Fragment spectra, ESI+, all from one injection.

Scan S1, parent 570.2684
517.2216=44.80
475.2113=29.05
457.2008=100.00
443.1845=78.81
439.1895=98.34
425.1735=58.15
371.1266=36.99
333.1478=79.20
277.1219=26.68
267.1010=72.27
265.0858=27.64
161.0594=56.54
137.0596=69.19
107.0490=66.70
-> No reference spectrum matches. Tentative formulas, best first: C31H40NO9+ (score 0.74, explains 95%). Assuming C31H40NO9+: fragments: 517.2216 C31H33O7+, 475.2113 C29H31O6+, 457.2008 C29H29O5+, 443.1845 C28H27O5+, 439.1895 C29H27O4+, 425.1735 C28H25O4+, 333.1478 C22H21O3+, 277.1219 C19H17O2+, 267.1010 C17H15O3+, 265.0858 C17H13O3+, 161.0594 C10H9O2+, 137.0596 C8H9O2+, 107.0490 C7H7O+. RT 4.4 min.

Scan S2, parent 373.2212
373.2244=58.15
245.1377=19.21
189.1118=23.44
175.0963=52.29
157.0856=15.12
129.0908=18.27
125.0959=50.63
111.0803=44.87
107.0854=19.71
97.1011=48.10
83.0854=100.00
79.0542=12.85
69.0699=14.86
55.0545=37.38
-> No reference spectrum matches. Tentative formulas, best first: C19H33O7+ (score 0.79, explains 96%). Top candidate: [M+H]+ of C19H32O7. Assuming C19H33O7+: fragment formulas: 245.1377 C12H21O5+, 189.1118 C9H17O4+, 175.0963 C8H15O4+, 157.0856 C8H13O3+, 129.0908 C7H13O2+, 125.0959 C8H13O+, 111.0803 C7H11O+, 107.0854 C8H11+, 97.1011 C7H13+, 83.0854 C6H11+, 79.0542 C6H7+, 69.0699 C5H9+, 55.0545 C4H7+. RT 4.4 min.

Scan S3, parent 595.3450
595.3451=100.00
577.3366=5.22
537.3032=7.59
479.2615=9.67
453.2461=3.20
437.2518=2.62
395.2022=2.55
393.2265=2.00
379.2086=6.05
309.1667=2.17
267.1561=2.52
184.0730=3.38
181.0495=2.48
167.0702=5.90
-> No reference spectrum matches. Tentative formulas, best first: C31H48N4NaO6+ (score 0.10, explains 100%). Fragments with one fitting formula: 167.0702 C9H11O3+. RT 4.4 min.

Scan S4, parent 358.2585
358.2601=26.56 <precursor>
328.1256=19.65
313.1064=18.15
295.1900=100.00 <C17H27O4+ loss of C2H9NO>
295.0969=14.78
277.1798=16.97 <C17H25O3+ loss of C2H11NO2>
209.1169=88.48
177.0544=24.24 <C10H9O3+ loss of C9H27NO2>
155.1062=14.89 <C9H15O2+>
137.0598=15.81 <C8H9O2+>
127.1116=16.06 <C8H15O+>
125.0963=15.92 <C8H13O+>
99.0440=21.92 <C5H7O2+>
95.0853=16.69 <C7H11+>
-> C19H36NO5+; most likely C19H32O5 as [M+NH4]+. No structure assigned. This scan alone may not settle the call. RT 4.3 min.

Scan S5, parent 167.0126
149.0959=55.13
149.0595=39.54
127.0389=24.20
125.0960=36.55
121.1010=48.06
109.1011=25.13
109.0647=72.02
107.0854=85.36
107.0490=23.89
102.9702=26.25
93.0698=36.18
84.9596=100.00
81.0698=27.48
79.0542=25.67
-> Reads as inorganic or metal-containing ion. This scan alone may not settle the call. RT 4.4 min.

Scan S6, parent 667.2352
667.2359=100.00 <precursor>
441.1480=4.24
440.1435=28.91 <C22H25NaO8+•>
425.1196=5.30 <C21H22NaO8+>
309.1123=2.33 <C19H17O4+>
295.0956=3.06 <C18H15O4+>
291.1013=2.52 <C19H15O3+>
277.0853=4.49 <C18H13O3+>
241.0858=5.94 <C15H13O3+>
225.0553=2.35
211.0752=6.87 <C14H11O2+>
199.0750=3.05 <C13H11O2+>
184.0727=2.62
137.0595=2.51 <C8H9O2+>
-> Tentatively COc1cc(C(O)C(CO)Oc2c(OC)cc(C3OCC4C(c5cc(OC)c(O)c(OC)c5)OCC34)cc2OC)cc(OC)c1O or a related isomer (C33H40O13, [M+Na]+). This scan alone may not settle the call. RT 4.2 min.
Structure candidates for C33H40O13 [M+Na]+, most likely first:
0.29 COc1cc(C(O)C(CO)Oc2c(OC)cc(C3OCC4C(c5cc(OC)c(O)c(OC)c5)OCC34)cc2OC)cc(OC)c1O
0.19 COc1cc(C2OCC3C(c4cc(OC)c(OC(CO)C(O)c5ccc(OC)c(O)c5OC)c(OC)c4)OCC23)cc(OC)c1O
0.52 something else

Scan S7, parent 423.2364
423.2365=100.00 <precursor>
405.2245=7.89 <C21H34NaO6+ loss of H2O>
387.2018=17.81
349.1982=9.42 <C18H30NaO5+ loss of C3H6O2>
245.1376=10.85 <C12H21O5+ loss of C9H15NaO2>
227.1273=24.13 <C12H19O4+ loss of C9H17NaO3>
207.0989=9.05 <C10H16NaO3+>
199.0962=9.19 <C10H15O4+>
189.1116=8.79 <C9H17O4+>
167.0686=7.59
143.0699=10.17 <C7H11O3+>
125.0959=14.11 <C8H13O+>
123.0415=42.33 <C5H8NaO2+>
99.0439=10.24 <C5H7O2+>
-> C21H36NaO7+; most likely C21H36O7 as [M+Na]+. No structure assigned. RT 4.4 min.

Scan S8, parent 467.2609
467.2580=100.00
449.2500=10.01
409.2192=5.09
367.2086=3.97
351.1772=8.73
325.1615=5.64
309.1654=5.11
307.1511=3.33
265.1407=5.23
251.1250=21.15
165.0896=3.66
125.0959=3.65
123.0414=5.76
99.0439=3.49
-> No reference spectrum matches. Tentative formulas, best first: C23H40NaO8+ (score 0.40, explains 87%). Precursor loses H2O to 449.2500. Fragments with one fitting formula: 125.0959 C8H13O+, 99.0439 C5H7O2+. RT 4.3 min.

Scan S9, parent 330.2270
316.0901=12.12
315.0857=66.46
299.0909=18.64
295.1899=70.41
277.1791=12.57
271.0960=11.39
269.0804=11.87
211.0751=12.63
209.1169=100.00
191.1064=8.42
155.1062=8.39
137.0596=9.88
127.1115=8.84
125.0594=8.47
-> C17H32NO5+; most likely C17H28O5 as [M+NH4]+. No structure assigned. Much of the strong signal is not assigned to this ion. RT 4.3 min.

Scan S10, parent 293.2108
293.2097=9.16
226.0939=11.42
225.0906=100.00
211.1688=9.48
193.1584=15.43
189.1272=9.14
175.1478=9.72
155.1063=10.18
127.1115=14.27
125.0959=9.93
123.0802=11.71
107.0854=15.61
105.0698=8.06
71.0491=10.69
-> C18H29O3+; most likely C18H28O3 as [M+H]+. No structure assigned. RT 4.2 min.

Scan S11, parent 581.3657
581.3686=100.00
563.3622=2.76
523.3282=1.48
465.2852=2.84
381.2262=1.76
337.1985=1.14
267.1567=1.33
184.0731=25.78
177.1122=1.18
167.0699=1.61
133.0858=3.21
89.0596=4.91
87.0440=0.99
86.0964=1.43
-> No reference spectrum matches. Formula: undetermined. Fragments with one fitting formula: 133.0858 C6H13O3+, 89.0596 C4H9O2+, 86.0964 C5H12N+. Often a marker: 89.0596 (polyethylene glycol unit); isomers are possible. RT 4.3 min.

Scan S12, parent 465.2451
465.2447=100.00 <precursor>
447.2305=6.75
407.2010=8.98
349.1617=11.43 <C17H26NaO6+ loss of C6H12O2>
307.1516=5.66 <C15H24NaO5+ loss of C8H14O3>
265.1411=4.07 <C13H22NaO4+>
249.1095=9.18 <C12H18NaO4+>
207.0993=5.30 <C10H16NaO3+>
165.0897=3.83
163.0729=6.92 <C8H12NaO2+>
149.0573=3.87 <C7H10NaO2+>
125.0961=4.10 <C8H13O+>
123.0415=5.34 <C5H8NaO2+>
99.0439=4.05 <C5H7O2+>
-> C23H38NaO8+; most likely C23H38O8 as [M+Na]+. No structure assigned. RT 4.4 min.

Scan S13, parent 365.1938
365.1926=100.00 <precursor>
347.1831=7.22 <C18H28NaO5+ loss of H2O>
249.1472=2.46 <C15H21O3+ loss of C3H9NaO3>
209.1150=2.57 <C10H18NaO3+ loss of C8H12O3>
195.0991=4.16 <C9H16NaO3+ loss of C9H14O3>
167.0692=4.46 <C9H11O3+ loss of C9H19NaO3>
165.0906=2.93 <C10H13O2+>
123.0414=3.92 <C5H8NaO2+>
109.0646=3.75 <C7H9O+>
107.0853=2.61 <C8H11+>
99.0439=5.42 <C5H7O2+>
95.0853=2.49 <C7H11+>
95.0491=3.13 <C6H7O+>
83.0490=2.80 <C5H7O+>
-> Best ion formula, uncertain: C18H30NaO6+. This scan alone may not settle the call. RT 4.2 min.

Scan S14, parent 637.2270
637.2242=100.00 <precursor>
619.2290=4.94
601.2210=7.07
583.2109=5.93
441.1471=4.41
440.1432=26.05 <C22H25NaO8+•>
425.1196=4.80 <C21H22NaO8+>
309.1111=2.20 <C19H17O4+>
295.0954=4.80 <C18H15O4+>
237.0902=3.54 <C16H13O2+>
211.0750=3.47 <C14H11O2+>
199.0749=2.67 <C13H11O2+>
184.0730=2.70 <C9H12O4+•>
89.0596=3.81 <C4H9O2+>
-> Best ion formula, uncertain: C32H38NaO12+. This scan alone may not settle the call. RT 4.3 min.
Structure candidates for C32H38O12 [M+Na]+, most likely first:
0.21 buddlenol C, COc1cc(C(O)C(CO)Oc2c(OC)cc(C3OCC4C(c5cc(OC)c(O)c(OC)c5)OCC34)cc2OC)ccc1O
0.04 COc1ccc(C(O)C(CO)Oc2c(OC)cc(C3OCC4C(c5cc(OC)c(O)c(OC)c5)OCC34)cc2OC)cc1O
0.04 COc1cc(C2OCC3C(c4cc(OC)c(OC(CO)C(O)c5cccc(O)c5OC)c(OC)c4)OCC23)cc(OC)c1O
0.04 COc1cc(C(O)C(OC)Oc2c(OC)cc(C3OCC4C(c5cc(OC)c(O)c(OC)c5)OCC34)cc2OC)ccc1O
0.67 something else

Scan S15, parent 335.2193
335.2190=100.00 <precursor>
317.2095=4.66
317.1728=3.08
278.1803=5.41
277.1768=67.56 <C15H26NaO3+ loss of C3H6O>
235.0941=2.47
155.1063=6.95 <C9H15O2+ loss of C9H17NaO2>
125.0958=4.61 <C8H13O+>
123.0801=3.17 <C8H11O+>
109.1010=2.41
109.0646=2.46
99.0439=2.53
95.0854=4.32 <C7H11+>
93.0697=2.54
-> Best ion formula, uncertain: C18H32NaO4+. The call may need more than this one scan. RT 4.3 min.

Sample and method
Instrument: Q Exactive
Method: C18 positive ESI Q Exactive Plus
Run type: blank
Data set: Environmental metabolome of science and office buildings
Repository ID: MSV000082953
